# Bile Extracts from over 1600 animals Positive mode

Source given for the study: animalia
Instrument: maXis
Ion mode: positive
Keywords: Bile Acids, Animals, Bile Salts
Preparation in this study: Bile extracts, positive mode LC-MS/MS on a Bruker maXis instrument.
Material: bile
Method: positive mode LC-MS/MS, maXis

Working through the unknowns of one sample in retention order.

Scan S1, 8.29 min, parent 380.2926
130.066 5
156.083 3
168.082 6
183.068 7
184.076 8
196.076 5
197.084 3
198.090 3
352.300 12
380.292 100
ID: Losses from the precursor: CO to 352.300. By mass alone: 130.066 C9H8N+. Possible markers: 130.066 (indole methylene). Ranked ion formulas (unconfirmed): C19H43NO4P+ (score 0.21, explains 81%).

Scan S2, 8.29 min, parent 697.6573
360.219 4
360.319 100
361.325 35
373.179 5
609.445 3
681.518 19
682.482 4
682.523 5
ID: Composition C44H86N2NaO2+; not identified further. Some main peaks are unassigned, so the spectrum may be mixed.

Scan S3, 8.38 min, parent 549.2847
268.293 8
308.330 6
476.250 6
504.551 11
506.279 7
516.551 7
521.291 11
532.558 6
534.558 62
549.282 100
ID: Losses from the precursor: CO to 521.291, HNCO to 506.279.

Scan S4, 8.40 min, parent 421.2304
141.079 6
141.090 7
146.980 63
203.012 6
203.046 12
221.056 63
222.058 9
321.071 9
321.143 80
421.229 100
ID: Ion C18H39NaO7P+, likely [M+Na]+ of C18H39O7P; structure open.

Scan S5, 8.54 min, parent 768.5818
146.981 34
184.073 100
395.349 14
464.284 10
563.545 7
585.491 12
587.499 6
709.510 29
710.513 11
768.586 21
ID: A weak lead: PC O-36:4, C44H82NO7P, [M+H]+. A better scan would help confirm this. Confidence 0.57.
Peak formulas, by exact mass: m/z 184.073 C5H15NO4P+; m/z 395.349 C25H47O3+; m/z 585.491 C38H65O4+; m/z 709.510 C41H74O7P+ loss of C3H9N; m/z 768.586 precursor

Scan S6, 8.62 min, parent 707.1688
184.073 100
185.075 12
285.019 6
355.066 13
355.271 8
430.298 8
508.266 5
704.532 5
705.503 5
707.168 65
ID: Likely siloxane background ion. A better scan would help confirm this. Confidence 0.93.

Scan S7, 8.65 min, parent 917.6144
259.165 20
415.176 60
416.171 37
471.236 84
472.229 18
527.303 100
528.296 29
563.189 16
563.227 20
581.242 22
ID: Tentatively CC(C)(C)c1cc(CCC(=O)OCC(CO)(COC(=O)CCc2cc(C(C)(C)C)c(O)c(C(C)(C)C)c2)COC(=O)CCc2cc(C(C)(C)C)c(O)c(C(C)(C)C)c2)cc(C(C)(C)C)c1O (C56H84O10, [M+H]+). A better scan would help confirm this. Confidence 0.68.
Possible structures for C56H84O10 [M+H]+ (probability): 0.68 CC(C)(C)c1cc(CCC(=O)OCC(CO)(COC(=O)CCc2cc(C(C)(C)C)c(O)c(C(C)(C)C)c2)COC(=O)CCc2cc(C(C)(C)C)c(O)c(C(C)(C)C)c2)cc(C(C)(C)C)c1O; 0.32 not listed
Peak formulas, by exact mass: m/z 415.176 C23H27O7+; m/z 527.303 C31H43O7+; m/z 563.227 C32H35O9+; m/z 581.242 C32H37O10+

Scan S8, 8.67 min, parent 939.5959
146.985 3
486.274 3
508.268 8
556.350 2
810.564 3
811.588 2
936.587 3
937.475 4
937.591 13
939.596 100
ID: Best ion formula, uncertain: C49H89NaO13P+. A better scan would help confirm this. Confidence 0.72.
Peak formulas, by exact mass: m/z 146.985 C4H4O4P+; m/z 939.596 precursor

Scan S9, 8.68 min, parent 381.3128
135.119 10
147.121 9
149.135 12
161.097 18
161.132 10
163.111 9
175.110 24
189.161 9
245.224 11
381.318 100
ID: Best ion formula, uncertain: C27H41O+.

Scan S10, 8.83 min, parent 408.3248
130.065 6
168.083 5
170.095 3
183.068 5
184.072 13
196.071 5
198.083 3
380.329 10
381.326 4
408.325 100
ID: Losses from the precursor: CO to 380.329. Ranked ion formulas (unconfirmed): C21H47NO4P+ (score 0.08, explains 72%).

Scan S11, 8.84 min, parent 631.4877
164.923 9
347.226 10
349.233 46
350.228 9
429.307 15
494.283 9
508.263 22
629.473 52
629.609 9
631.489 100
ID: Best ion formula, uncertain: C39H67O6+. A better scan would help confirm this.

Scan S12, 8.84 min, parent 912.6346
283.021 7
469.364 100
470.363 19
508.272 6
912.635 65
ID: Likely the lipid Hex2Cer 36:1;O2 (C48H91NO13, [M+Na]+). Another ion of the same compound would help confirm this. Confidence 0.86.

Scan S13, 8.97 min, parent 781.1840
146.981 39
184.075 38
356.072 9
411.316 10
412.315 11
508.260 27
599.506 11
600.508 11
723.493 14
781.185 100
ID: Likely siloxane background ion. A better scan would help confirm this. Confidence 0.93.

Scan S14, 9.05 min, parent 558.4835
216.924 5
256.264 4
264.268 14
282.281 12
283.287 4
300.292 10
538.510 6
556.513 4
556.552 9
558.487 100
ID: Best ion formula, uncertain: C36H64NO3+. A better scan would help confirm this.

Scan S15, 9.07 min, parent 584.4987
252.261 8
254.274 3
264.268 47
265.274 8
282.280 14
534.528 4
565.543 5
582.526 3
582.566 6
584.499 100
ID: A weak lead: Cer 36:3;O2, C36H67NO3, [M+Na]+. Another ion of the same compound would help confirm this. Confidence 0.53.
Peak formulas, by exact mass: m/z 282.280 C18H36NO+; m/z 584.499 precursor

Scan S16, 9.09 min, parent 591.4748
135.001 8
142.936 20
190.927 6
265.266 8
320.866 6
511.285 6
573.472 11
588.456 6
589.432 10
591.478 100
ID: Composition C38H64NaO3+; not identified further. Another ion of the same compound would help confirm this.

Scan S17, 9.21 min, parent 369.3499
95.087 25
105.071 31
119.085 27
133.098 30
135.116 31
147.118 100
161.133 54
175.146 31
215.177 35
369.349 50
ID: [M+H-2H2O]+ of C27H48O2; a weak lead is 5beta-cholestane-3alpha,7alpha-diol, CC(C)CCCC(C)C1CCC2C3C(O)CC4CC(O)CCC4(C)C3CCC12C or something close to it. Confidence 0.51.
Possible structures for C27H48O2 [M+H-2H2O]+ (probability): 0.13 5-beta-cholestan-3-beta,6-beta-diol, CC(C)CCCC(C)C1CCC2C3CC(O)C4CC(O)CCC4(C)C3CCC12C; 0.06 CC(C)CCCC(C)C1CCC2C3CCC4CC(O)CC(O)C4(C)C3CCC12C; 0.05 5beta-cholestane-3alpha,7alpha-diol, CC(C)CCCC(C)C1CCC2C3C(O)CC4CC(O)CCC4(C)C3CCC12C; 0.05 5alpha-Hydroxycholesterol, CC(C)CCCC(C)C1CCC2C3CCC4(O)CC(O)CCC4(C)C3CCC12C; 0.71 not listed
Peak formulas, by exact mass: m/z 95.087 C7H11+; m/z 105.071 C8H9+; m/z 119.085 C9H11+; m/z 135.116 C10H15+; m/z 147.118 C11H15+; m/z 161.133 C12H17+; m/z 369.349 precursor

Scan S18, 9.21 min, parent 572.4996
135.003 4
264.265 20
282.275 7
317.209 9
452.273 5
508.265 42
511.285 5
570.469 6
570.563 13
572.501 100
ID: Best ion formula, uncertain: C37H66NO3+. A better scan would help confirm this.

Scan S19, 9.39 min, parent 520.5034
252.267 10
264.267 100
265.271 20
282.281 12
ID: Likely the lipid Cer 34:1;O2 (C34H67NO3, [M+H-H2O]+). Confidence 0.76.
Peak formulas, by exact mass: m/z 252.267 C17H34N+; m/z 264.267 C18H34N+; m/z 282.281 C18H36NO+

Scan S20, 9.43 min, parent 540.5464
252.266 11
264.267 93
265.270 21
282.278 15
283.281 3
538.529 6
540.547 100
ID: Ranked ion formulas (unconfirmed): C38H70N+ (score 0.42, explains 49%).

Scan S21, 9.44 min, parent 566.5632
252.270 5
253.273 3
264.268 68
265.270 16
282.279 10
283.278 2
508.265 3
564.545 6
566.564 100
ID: Ranked ion formulas (unconfirmed): C40H72N+ (score 0.74, explains 45%). Under C40H72N+: peaks explained: 264.268 C18H34N+, 252.270 C17H34N+.

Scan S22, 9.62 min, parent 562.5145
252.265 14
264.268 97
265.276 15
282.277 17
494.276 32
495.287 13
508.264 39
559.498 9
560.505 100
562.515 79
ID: Best ion formula, uncertain: C36H68NO3+.

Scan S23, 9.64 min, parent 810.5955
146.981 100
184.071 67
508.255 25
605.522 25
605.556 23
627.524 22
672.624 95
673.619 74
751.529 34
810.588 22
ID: Best ion formula, uncertain: C46H85NO8P+. Confidence 0.77.
Peak formulas, by exact mass: m/z 605.522 C35H74O5P+; m/z 751.529 C43H76O8P+ loss of C3H9N

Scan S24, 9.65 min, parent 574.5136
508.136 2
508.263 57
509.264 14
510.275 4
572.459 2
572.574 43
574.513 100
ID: Composition C35H69NNaO3+; not identified further. Another ion of the same compound would help confirm this.

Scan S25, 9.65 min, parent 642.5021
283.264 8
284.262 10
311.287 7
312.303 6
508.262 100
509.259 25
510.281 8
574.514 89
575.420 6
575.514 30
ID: Likely inorganic or metal-containing ion. A better scan would help confirm this. Confidence 0.76.

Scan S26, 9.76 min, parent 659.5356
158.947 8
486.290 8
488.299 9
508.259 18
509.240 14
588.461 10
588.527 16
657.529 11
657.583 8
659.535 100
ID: Likely inorganic or metal-containing ion. A better scan would help confirm this. Confidence 0.77.

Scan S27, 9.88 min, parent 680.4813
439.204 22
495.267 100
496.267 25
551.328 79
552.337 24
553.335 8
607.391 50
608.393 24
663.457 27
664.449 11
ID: Likely Tris(2,4-di-tert-butylphenyl)phosphate, CC(C)(C)c1ccc(OP(=O)(Oc2ccc(C(C)(C)C)cc2C(C)(C)C)Oc2ccc(C(C)(C)C)cc2C(C)(C)C)c(C(C)(C)C)c1 (C42H63O4P, [M+NH4]+). Likely class: Organic phosphoric acids and derivatives. Confidence 0.80.
Possible structures for C42H63O4P [M+NH4]+ (probability): 0.80 Tris(2,4-di-tert-butylphenyl)phosphate, CC(C)(C)c1ccc(OP(=O)(Oc2ccc(C(C)(C)C)cc2C(C)(C)C)Oc2ccc(C(C)(C)C)cc2C(C)(C)C)c(C(C)(C)C)c1; 0.20 not listed
Peak formulas, by exact mass: m/z 439.204 C26H32O4P+; m/z 495.267 C30H40O4P+; m/z 551.328 C34H48O4P+; m/z 607.391 C38H56O4P+ loss of C4H11N; m/z 663.457 C42H64O4P+ loss of NH3; m/z 664.449 C41H63NO4P+ loss of CH4

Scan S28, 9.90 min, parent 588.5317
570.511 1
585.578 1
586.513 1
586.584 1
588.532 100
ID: Likely inorganic or metal-containing ion. A better scan would help confirm this. Confidence 0.78.

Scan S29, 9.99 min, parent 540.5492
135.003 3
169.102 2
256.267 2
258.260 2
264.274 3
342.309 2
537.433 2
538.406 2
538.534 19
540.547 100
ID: Ranked ion formulas (unconfirmed): C38H70N+ (score 0.11, explains 27%).

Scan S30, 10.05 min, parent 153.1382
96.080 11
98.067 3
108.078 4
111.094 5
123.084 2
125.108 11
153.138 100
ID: Composition C9H17N2+; not identified further. Likely class: Azepanes. A better scan would help confirm this. Confidence 0.98.
Peak formulas, by exact mass: m/z 96.080 C6H10N+ loss of C3H7N; m/z 125.108 C7H13N2+ loss of C2H4; m/z 153.138 precursor

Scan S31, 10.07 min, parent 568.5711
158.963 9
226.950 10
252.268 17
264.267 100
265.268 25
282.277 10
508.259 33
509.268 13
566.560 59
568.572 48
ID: Best ion formula, uncertain: C36H74NO3+. A better scan would help confirm this.

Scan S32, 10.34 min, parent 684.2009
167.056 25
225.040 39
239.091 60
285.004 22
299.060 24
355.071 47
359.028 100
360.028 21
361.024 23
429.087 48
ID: Likely siloxane background ion. Confidence 0.95.

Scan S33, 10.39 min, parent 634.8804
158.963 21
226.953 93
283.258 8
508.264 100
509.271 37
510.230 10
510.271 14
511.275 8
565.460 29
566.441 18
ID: Likely inorganic or metal-containing ion. A better scan would help confirm this. Confidence 0.78.

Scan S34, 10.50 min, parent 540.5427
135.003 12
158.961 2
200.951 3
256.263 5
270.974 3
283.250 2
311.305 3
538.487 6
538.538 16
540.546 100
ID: Likely inorganic or metal-containing ion. Confidence 0.80.
